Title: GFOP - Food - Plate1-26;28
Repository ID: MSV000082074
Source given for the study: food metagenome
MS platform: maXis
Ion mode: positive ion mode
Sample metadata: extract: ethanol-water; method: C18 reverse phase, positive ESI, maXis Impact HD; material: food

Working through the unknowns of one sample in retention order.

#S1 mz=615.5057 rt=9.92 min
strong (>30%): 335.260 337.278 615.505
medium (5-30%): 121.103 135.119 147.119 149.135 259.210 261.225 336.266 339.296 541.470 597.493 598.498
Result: Neutral losses: H2O to 597.493.

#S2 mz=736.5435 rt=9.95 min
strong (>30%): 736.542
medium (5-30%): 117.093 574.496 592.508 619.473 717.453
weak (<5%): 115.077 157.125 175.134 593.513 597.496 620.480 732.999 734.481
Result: Ion formula probably C42H74NO9+. This scan alone may not settle the call. (p = 0.68).
Annotated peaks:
  736.542 C42H74NO9+ (precursor)
  620.480 C41H64O4+•
  619.473 C41H63O4+
  592.508 C40H66NO2+
  175.134 C9H19O3+

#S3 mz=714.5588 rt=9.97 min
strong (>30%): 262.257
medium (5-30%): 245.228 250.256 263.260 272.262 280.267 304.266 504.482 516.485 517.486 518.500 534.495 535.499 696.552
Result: Composition C40H76NO9+; not identified further. This scan alone may not settle the call. Much of the strong signal is not assigned to this ion.

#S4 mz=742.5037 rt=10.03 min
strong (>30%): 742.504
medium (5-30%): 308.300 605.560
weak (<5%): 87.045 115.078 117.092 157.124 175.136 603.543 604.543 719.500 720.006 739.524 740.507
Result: Low-mass fragments fit 157.124 C9H17O2+, 117.092 C6H13O2+, 87.045 C4H7O2+.

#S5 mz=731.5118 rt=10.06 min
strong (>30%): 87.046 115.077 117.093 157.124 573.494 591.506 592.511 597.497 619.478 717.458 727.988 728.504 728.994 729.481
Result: Low-mass fragments fit 157.124 C9H17O2+, 115.077 C6H11O2+.

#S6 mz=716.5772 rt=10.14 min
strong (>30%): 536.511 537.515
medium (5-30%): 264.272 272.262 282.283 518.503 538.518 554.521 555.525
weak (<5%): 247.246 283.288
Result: Neutral losses: C6H10O5 to 554.521, C6H12O6 to 536.511.

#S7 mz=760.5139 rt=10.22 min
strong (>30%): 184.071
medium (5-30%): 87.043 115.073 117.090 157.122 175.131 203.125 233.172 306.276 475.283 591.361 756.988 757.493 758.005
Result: Ion formula probably C40H75NO10P+. This scan alone may not settle the call.

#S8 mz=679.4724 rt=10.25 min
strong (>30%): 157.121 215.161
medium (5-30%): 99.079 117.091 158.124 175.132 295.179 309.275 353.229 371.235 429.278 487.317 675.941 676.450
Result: Ion formula probably C39H68O7P+. Another ion of the same compound would help confirm this.

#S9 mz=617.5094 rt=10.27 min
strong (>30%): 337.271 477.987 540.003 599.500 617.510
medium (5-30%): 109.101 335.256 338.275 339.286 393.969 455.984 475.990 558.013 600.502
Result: Neutral losses: H2O to 599.500. Low-mass fragments fit 109.101 C8H13+.

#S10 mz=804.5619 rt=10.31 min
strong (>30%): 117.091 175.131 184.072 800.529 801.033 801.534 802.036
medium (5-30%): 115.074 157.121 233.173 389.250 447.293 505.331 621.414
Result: Ion formula probably C46H79NO8P+. This scan alone may not settle the call.

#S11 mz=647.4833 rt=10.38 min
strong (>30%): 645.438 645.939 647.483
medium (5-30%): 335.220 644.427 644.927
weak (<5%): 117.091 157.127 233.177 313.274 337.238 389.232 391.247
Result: Ion formula probably C37H68NaO7+. This scan alone may not settle the call. Much of the strong signal is not assigned to this ion.

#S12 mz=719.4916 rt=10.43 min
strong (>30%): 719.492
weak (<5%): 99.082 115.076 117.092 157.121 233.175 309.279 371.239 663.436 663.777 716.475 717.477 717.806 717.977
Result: Low-mass fragments fit 115.076 C6H11O2+, 99.082 C6H11O+.

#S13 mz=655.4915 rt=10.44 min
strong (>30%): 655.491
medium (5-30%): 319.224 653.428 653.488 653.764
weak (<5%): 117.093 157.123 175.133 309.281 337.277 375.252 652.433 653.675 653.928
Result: Ion formula probably C39H68NaO6+. This scan alone may not settle the call.

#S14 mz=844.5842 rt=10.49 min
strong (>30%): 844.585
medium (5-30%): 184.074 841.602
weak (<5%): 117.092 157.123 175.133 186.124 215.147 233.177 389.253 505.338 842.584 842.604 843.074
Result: Ion formula probably C49H83NO8P+. This scan alone may not settle the call.

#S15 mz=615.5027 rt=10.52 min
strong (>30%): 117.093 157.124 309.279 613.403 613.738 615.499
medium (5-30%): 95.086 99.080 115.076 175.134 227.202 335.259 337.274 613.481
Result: Composition C39H67O5+; not identified further. This scan alone may not settle the call.
